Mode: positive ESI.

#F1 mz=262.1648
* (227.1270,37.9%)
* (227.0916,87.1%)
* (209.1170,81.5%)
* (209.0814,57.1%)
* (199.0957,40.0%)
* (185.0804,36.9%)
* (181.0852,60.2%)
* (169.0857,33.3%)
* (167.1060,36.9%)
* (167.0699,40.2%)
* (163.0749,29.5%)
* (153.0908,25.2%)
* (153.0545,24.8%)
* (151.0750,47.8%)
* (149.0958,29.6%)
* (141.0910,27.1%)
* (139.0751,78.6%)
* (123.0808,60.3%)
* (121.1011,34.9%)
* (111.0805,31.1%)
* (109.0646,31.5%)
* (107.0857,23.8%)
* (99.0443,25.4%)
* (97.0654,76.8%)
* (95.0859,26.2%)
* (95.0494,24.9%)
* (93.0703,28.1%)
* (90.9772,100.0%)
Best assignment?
Ion C12H24NO5+, likely [M+NH4]+ of C12H20O5; structure open. RT = 157 s.
Assigned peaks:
m/z 93.0703 C7H9+ (loss of C5H15NO5)
m/z 95.0494 C6H7O+ (loss of C6H17NO4)
m/z 95.0859 C7H11+ (loss of C5H13NO5)
m/z 97.0654 C6H9O+ (loss of C6H15NO4)
m/z 99.0443 C5H7O2+ (loss of C7H17NO3)
m/z 107.0857 C8H11+ (loss of C4H13NO5)
m/z 109.0646 C7H9O+ (loss of C5H15NO4)
m/z 111.0805 C7H11O+ (loss of C5H13NO4)
m/z 139.0751 C8H11O2+ (loss of C4H13NO3)
m/z 141.0910 C8H13O2+ (loss of C4H11NO3)
m/z 149.0958 C10H13O+ (loss of C2H11NO4)
m/z 151.0750 C9H11O2+ (loss of C3H13NO3)
m/z 153.0908 C9H13O2+ (loss of C3H11NO3)
m/z 163.0749 C10H11O2+ (loss of C2H13NO3)
m/z 167.0699 C9H11O3+ (loss of C3H13NO2)
m/z 169.0857 C9H13O3+ (loss of C3H11NO2)
m/z 185.0804 C9H13O4+ (loss of C3H11NO)
m/z 209.1170 C12H17O3+ (loss of 2 H2O + NH3)

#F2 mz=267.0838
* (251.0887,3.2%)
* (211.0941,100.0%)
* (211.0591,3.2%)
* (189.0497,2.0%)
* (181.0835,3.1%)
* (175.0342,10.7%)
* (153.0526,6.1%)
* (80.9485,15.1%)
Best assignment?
Unknown. RT = 158 s

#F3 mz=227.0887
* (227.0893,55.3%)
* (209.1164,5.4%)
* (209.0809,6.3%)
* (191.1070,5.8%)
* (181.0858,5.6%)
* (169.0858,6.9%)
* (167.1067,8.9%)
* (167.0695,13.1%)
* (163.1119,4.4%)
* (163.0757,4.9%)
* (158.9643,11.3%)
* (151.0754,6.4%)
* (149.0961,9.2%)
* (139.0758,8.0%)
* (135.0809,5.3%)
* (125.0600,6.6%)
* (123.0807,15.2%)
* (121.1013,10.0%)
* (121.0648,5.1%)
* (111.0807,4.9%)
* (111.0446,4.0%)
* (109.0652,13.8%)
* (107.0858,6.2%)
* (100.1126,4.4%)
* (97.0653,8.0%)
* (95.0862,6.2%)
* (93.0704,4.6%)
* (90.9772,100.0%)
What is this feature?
Best ion formula, uncertain: C9H16NaO5+. This spectrum alone may not be enough to confirm it. RT = 158 s

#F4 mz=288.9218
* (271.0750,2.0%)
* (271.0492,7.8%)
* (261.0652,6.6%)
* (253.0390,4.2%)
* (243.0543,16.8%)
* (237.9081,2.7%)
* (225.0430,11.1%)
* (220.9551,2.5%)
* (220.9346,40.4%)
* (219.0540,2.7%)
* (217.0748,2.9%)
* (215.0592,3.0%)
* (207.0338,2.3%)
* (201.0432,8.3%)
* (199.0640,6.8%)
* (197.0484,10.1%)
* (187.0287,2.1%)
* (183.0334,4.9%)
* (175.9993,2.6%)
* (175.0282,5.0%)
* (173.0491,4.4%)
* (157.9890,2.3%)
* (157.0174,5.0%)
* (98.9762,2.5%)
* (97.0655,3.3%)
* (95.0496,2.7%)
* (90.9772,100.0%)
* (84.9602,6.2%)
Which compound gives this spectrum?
Likely inorganic or metal-containing ion. RT = 162 s

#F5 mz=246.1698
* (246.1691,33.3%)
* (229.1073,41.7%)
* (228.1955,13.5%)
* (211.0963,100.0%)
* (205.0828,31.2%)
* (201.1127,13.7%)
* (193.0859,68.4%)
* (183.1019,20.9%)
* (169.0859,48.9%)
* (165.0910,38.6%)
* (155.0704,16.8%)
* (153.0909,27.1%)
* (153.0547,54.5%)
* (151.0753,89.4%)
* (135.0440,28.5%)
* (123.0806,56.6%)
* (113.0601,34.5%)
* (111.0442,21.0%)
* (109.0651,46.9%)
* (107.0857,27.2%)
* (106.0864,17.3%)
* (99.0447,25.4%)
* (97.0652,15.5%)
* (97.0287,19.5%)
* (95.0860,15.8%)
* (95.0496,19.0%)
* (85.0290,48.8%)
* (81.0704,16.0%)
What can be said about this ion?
Ion C12H24NO4+, likely [M+NH4]+ of C12H20O4; structure open. RT = 166 s.
Assigned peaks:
m/z 81.0704 C6H9+ (loss of C6H15NO4)
m/z 85.0290 C4H5O2+ (loss of C8H19NO2)
m/z 95.0496 C6H7O+ (loss of C6H17NO3)
m/z 95.0860 C7H11+ (loss of C5H13NO4)
m/z 97.0287 C5H5O2+ (loss of C7H19NO2)
m/z 97.0652 C6H9O+ (loss of C6H15NO3)
m/z 99.0447 C5H7O2+ (loss of C7H17NO2)
m/z 107.0857 C8H11+ (loss of C4H13NO4)
m/z 109.0651 C7H9O+ (loss of C5H15NO3)
m/z 111.0442 C6H7O2+ (loss of C6H17NO2)
m/z 113.0601 C6H9O2+ (loss of C6H15NO2)
m/z 135.0440 C8H7O2+ (loss of C4H17NO2)
m/z 151.0753 C9H11O2+ (loss of C3H13NO2)
m/z 153.0909 C9H13O2+ (loss of C3H11NO2)
m/z 165.0910 C10H13O2+ (loss of C2H11NO2)
m/z 169.0859 C9H13O3+ (loss of C3H11NO)
m/z 183.1019 C10H15O3+ (loss of C2H9NO)
m/z 201.1127 C10H17O4+ (loss of C2H7N)
m/z 246.1691 precursor

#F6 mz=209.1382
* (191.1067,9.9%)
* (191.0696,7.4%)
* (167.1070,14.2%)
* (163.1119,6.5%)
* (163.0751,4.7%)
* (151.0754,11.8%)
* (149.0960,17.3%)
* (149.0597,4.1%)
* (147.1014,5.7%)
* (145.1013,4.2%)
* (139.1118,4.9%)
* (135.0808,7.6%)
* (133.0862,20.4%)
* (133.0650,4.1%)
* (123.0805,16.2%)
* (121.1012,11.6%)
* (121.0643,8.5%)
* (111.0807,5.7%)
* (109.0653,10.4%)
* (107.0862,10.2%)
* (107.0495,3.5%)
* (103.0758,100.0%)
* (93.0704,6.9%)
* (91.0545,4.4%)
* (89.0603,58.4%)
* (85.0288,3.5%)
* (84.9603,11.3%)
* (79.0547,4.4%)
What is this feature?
Best ion formula, uncertain: C9H21O5+. Another ion of the same compound would help confirm this. RT = 167 s.
Assigned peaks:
m/z 79.0547 C6H7+ (loss of C3H14O5)
m/z 89.0603 C4H9O2+ (loss of C5H12O3)
m/z 91.0545 C7H7+ (loss of C2H14O5)
m/z 93.0704 C7H9+ (loss of C2H12O5)
m/z 103.0758 C5H11O2+ (loss of C4H10O3)
m/z 107.0862 C8H11+ (loss of CH10O5)
m/z 109.0653 C7H9O+ (loss of C2H12O4)
m/z 111.0807 C7H11O+ (loss of C2H10O4)
m/z 121.0643 C8H9O+ (loss of CH12O4)
m/z 133.0862 C6H13O3+ (loss of C3H8O2)
m/z 147.1014 C7H15O3+ (loss of C2H6O2)

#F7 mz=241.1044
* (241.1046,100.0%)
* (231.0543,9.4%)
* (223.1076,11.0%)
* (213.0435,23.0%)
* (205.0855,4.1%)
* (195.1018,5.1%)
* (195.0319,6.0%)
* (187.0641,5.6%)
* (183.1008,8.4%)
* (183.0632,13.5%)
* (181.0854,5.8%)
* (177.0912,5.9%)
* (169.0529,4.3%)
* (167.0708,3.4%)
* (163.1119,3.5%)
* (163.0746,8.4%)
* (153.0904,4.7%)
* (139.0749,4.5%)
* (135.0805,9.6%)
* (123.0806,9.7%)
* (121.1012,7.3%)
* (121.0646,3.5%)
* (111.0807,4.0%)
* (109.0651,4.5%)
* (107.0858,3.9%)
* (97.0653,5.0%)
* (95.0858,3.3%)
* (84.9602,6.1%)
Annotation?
Low-mass fragments fit 95.0858 C7H11+. RT = 169 s

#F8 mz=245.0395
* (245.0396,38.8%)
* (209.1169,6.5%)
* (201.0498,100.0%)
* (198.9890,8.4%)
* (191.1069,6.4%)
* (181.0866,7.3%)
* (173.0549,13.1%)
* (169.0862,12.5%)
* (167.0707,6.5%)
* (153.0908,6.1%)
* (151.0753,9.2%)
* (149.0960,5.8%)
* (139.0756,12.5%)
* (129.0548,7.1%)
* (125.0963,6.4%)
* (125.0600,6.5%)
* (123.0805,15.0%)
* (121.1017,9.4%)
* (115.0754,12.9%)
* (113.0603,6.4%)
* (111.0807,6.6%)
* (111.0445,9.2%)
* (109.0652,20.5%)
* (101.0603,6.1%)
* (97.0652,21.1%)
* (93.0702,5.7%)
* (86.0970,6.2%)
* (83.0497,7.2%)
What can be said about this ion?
Candidate ion formulas, none certain: C11H14ClO2S+ (score 0.16, explains 71%). Precursor loses CO2 to 201.0498. RT = 172 s

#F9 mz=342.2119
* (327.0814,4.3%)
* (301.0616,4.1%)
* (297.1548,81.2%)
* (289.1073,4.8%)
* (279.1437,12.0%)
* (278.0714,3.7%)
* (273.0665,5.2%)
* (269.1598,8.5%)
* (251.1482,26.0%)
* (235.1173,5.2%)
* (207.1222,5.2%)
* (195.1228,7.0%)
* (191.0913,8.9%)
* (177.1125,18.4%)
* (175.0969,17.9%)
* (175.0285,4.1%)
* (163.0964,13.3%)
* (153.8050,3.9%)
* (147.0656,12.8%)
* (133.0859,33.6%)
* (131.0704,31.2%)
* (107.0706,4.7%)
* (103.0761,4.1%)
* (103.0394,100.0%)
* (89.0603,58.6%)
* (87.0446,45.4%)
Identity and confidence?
[M+NH4]+ of C14H28O8; a weak lead is CCOC(=O)COCCOCCOCCOCCOCCO or something close to it. RT = 176 s.
Structure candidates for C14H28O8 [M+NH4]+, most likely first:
42% CCOC(=O)COCCOCCOCCOCCOCCO
58% other
Assigned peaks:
m/z 87.0446 C4H7O2+
m/z 89.0603 C4H9O2+
m/z 103.0394 C4H7O3+
m/z 103.0761 C5H11O2+
m/z 107.0706 C4H11O3+
m/z 131.0704 C6H11O3+
m/z 133.0859 C6H13O3+
m/z 147.0656 C6H11O4+ (loss of C8H21NO4)
m/z 163.0964 C7H15O4+ (loss of C7H17NO4)
m/z 175.0969 C8H15O4+ (loss of C6H17NO4)
m/z 177.1125 C8H17O4+ (loss of C6H15NO4)
m/z 195.1228 C8H19O5+ (loss of C6H13NO3)
m/z 207.1222 C9H19O5+ (loss of C5H13NO3)
m/z 251.1482 C11H23O6+ (loss of C3H9NO2)
m/z 269.1598 C11H25O7+ (loss of C3H7NO)
m/z 279.1437 C12H23O7+ (loss of C2H9NO)
m/z 297.1548 C12H25O8+ (loss of C2H7N)

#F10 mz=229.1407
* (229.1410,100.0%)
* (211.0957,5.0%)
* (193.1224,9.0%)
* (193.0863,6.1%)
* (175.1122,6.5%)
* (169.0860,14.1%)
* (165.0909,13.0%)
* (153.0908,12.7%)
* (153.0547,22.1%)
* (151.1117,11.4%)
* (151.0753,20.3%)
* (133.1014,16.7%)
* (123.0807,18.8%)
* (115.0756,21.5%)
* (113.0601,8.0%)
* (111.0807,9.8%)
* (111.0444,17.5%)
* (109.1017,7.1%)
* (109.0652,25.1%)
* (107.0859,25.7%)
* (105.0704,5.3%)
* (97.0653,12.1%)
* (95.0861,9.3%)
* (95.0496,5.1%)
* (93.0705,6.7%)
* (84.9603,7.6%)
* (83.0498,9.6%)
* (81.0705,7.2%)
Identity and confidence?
Possibly a dimer of the ion at 115.0756. RT = 179 s

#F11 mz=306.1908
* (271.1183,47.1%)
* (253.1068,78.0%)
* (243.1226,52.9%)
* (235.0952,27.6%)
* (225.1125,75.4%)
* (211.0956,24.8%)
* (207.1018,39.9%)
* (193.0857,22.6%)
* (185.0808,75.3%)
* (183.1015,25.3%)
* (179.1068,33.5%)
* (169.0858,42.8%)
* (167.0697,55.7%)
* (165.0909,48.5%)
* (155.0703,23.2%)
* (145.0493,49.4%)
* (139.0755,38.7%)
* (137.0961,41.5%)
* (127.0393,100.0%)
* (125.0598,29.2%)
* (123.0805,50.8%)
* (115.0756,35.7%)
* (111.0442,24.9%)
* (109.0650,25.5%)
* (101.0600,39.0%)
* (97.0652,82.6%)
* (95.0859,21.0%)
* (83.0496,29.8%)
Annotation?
Low-mass fragments fit 95.0859 C7H11+. RT = 181 s

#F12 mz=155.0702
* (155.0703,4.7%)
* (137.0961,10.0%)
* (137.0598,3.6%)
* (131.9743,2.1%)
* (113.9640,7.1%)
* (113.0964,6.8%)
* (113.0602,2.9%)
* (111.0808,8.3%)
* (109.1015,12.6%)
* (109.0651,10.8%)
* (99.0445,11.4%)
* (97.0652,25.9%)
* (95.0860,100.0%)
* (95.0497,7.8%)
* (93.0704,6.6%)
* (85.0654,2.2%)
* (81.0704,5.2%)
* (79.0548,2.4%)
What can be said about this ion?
Ion C8H11O3+, likely [M+H]+ of C8H10O3; structure open. RT = 181 s.
Assigned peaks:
m/z 81.0704 C6H9+ (loss of C2H2O3)
m/z 93.0704 C7H9+ (loss of CH2O3)
m/z 95.0497 C6H7O+ (loss of C2H4O2)
m/z 97.0652 C6H9O+ (loss of C2H2O2)
m/z 99.0445 C5H7O2+ (loss of C3H4O)
m/z 109.0651 C7H9O+ (loss of CH2O2)
m/z 111.0808 C7H11O+ (loss of CO2)
m/z 155.0703 precursor

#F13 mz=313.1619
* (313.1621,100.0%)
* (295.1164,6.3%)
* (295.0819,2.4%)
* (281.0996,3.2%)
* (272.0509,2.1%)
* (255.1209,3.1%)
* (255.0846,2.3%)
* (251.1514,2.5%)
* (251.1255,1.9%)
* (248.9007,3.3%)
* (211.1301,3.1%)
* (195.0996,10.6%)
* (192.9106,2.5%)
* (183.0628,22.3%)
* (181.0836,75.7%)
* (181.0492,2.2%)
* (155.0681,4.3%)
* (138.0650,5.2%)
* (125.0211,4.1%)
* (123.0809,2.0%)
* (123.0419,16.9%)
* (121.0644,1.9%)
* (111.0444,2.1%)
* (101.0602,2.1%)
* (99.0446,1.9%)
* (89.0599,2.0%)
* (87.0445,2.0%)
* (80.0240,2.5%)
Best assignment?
Ion C14H26NaO6+, likely [M+Na]+ of C14H26O6; structure open. RT = 182 s.
Assigned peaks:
m/z 123.0419 C5H8NaO2+ (loss of C9H18O4)
m/z 125.0211 C4H6NaO3+ (loss of C10H20O3)
m/z 155.0681 C6H12NaO3+ (loss of C8H14O3)
m/z 181.0836 C8H14NaO3+ (loss of C6H12O3)
m/z 183.0628 C7H12NaO4+ (loss of C7H14O2)
m/z 195.0996 C9H16NaO3+ (loss of C5H10O3)
m/z 211.1301 C10H20NaO3+ (loss of C4H6O3)
m/z 255.1209 C11H20NaO5+ (loss of C3H6O)
m/z 313.1621 precursor

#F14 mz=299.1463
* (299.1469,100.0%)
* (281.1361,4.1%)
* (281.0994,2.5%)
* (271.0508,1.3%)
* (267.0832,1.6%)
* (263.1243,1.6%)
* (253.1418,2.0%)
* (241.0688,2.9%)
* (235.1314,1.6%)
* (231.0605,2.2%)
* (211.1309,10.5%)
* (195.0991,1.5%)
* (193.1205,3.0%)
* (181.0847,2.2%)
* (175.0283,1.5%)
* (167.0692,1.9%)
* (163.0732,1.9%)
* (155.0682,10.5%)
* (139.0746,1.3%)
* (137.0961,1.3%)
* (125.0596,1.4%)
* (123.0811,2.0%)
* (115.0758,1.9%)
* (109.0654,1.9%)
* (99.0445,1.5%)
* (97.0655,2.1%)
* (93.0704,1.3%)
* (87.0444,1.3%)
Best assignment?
Ion C13H24NaO6+, likely [M+Na]+ of C13H24O6; structure open. RT = 183 s.
Assigned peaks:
m/z 87.0444 C4H7O2+
m/z 93.0704 C7H9+
m/z 97.0655 C6H9O+
m/z 99.0445 C5H7O2+
m/z 109.0654 C7H9O+ (loss of C6H15NaO5)
m/z 115.0758 C6H11O2+ (loss of C7H13NaO4)
m/z 125.0596 C7H9O2+ (loss of C6H15NaO4)
m/z 155.0682 C6H12NaO3+ (loss of C7H12O3)
m/z 163.0732 C8H12NaO2+ (loss of C5H12O4)
m/z 167.0692 C7H12NaO3+ (loss of C6H12O3)
m/z 181.0847 C8H14NaO3+ (loss of C5H10O3)
m/z 193.1205 C10H18NaO2+ (loss of C3H6O4)
m/z 195.0991 C9H16NaO3+ (loss of C4H8O3)
m/z 211.1309 C10H20NaO3+ (loss of C3H4O3)
m/z 235.1314 C12H20NaO3+ (loss of CH2O2 + H2O)
m/z 241.0688 C9H14NaO6+ (loss of C4H10)
m/z 253.1418 C12H22NaO4+ (loss of CH2O2)
m/z 281.1361 C13H22NaO5+ (loss of H2O)
m/z 299.1469 precursor

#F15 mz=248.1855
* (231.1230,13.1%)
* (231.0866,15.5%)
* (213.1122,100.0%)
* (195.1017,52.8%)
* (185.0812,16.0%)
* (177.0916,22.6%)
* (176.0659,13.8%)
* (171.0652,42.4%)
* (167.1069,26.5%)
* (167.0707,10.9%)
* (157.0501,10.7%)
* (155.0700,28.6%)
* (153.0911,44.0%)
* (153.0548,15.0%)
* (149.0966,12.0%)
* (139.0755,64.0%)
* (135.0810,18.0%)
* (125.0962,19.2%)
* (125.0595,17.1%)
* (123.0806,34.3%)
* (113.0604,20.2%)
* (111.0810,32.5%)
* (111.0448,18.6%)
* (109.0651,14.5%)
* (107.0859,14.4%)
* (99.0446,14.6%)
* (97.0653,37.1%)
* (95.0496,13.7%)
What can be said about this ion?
Ion C12H26NO4+, likely [M+NH4]+ of C12H22O4; structure open. Some main peaks are unassigned, so the spectrum may be mixed. RT = 183 s

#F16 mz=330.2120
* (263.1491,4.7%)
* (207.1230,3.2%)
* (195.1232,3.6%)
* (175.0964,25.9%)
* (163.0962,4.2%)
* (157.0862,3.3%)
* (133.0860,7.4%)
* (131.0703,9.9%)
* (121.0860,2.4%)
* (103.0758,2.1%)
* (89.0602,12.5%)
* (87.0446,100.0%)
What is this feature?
Ion C13H32NO8+, likely [M+NH4]+ of C13H28O8; structure open. This scan alone may not settle the call. RT = 184 s.
Assigned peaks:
m/z 87.0446 C4H7O2+
m/z 89.0602 C4H9O2+
m/z 131.0703 C6H11O3+ (loss of C7H21NO5)
m/z 133.0860 C6H13O3+ (loss of C7H19NO5)
m/z 163.0962 C7H15O4+ (loss of C6H17NO4)
m/z 175.0964 C8H15O4+ (loss of C5H17NO4)
m/z 263.1491 C12H23O6+ (loss of CH9NO2)

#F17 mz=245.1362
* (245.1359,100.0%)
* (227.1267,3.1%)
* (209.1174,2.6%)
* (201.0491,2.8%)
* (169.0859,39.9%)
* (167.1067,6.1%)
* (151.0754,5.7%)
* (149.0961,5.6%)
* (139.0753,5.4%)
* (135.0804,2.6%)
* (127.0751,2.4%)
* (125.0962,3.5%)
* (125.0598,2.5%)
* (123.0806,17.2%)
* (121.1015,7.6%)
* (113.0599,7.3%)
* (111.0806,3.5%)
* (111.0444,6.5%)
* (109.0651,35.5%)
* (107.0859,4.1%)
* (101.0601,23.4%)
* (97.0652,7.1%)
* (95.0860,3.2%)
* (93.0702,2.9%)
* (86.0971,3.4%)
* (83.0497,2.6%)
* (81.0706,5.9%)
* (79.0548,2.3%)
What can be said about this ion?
Candidate ion formulas, none certain: C10H22NaO5+ (score 0.28, explains 97%). Low-mass fragments fit 107.0859 C8H11+, 95.0860 C7H11+, 93.0702 C7H9+, 86.0971 C5H12N+, 81.0706 C6H9+, 79.0548 C6H7+. RT = 187 s

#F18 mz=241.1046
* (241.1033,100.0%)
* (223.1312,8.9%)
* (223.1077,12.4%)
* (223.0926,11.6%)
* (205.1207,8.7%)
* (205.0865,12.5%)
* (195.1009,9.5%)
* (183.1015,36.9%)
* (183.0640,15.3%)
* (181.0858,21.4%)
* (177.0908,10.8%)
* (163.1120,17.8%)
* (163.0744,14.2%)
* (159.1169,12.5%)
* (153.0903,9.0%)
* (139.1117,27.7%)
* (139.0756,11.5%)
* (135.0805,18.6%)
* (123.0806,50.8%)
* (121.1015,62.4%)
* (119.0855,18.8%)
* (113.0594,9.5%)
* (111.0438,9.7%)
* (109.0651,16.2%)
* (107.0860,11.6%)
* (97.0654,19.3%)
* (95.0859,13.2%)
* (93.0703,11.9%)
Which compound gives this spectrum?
Candidate ion formulas, none certain: C10H18NaO5+ (score 0.28, explains 79%). Precursor loses CH2O2 to 195.1009. Low-mass fragments fit 97.0654 C6H9O+, 95.0859 C7H11+. RT = 190 s

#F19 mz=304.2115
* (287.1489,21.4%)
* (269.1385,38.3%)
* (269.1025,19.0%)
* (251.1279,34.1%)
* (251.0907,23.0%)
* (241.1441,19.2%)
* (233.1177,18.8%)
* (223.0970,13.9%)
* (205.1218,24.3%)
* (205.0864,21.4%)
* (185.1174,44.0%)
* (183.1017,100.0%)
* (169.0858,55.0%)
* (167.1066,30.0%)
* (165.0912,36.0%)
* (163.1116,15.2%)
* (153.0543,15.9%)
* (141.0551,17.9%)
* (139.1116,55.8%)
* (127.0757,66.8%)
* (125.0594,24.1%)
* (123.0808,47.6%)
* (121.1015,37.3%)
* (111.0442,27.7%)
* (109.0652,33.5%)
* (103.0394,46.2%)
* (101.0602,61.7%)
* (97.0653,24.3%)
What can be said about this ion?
Best ion formula, uncertain: C15H30NO5+. RT = 192 s.
Assigned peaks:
m/z 97.0653 C6H9O+
m/z 101.0602 C5H9O2+
m/z 103.0394 C4H7O3+
m/z 109.0652 C7H9O+ (loss of C8H21NO4)
m/z 111.0442 C6H7O2+ (loss of C9H23NO3)
m/z 125.0594 C7H9O2+ (loss of C8H21NO3)
m/z 127.0757 C7H11O2+ (loss of C8H19NO3)
m/z 139.1116 C9H15O+ (loss of C6H15NO4)
m/z 141.0551 C7H9O3+ (loss of C8H21NO2)
m/z 153.0543 C8H9O3+ (loss of C7H21NO2)
m/z 163.1116 C11H15O+ (loss of C4H15NO4)
m/z 165.0912 C10H13O2+ (loss of C5H17NO3)
m/z 167.1066 C10H15O2+ (loss of C5H15NO3)
m/z 185.1174 C10H17O3+ (loss of C5H13NO2)
m/z 205.1218 C13H17O2+ (loss of C2H13NO3)
m/z 241.1441 C13H21O4+ (loss of C2H9NO)

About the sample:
Instrument: Q Exactive
Method: IODA acquisition, positive mode
Run type: blank
Study: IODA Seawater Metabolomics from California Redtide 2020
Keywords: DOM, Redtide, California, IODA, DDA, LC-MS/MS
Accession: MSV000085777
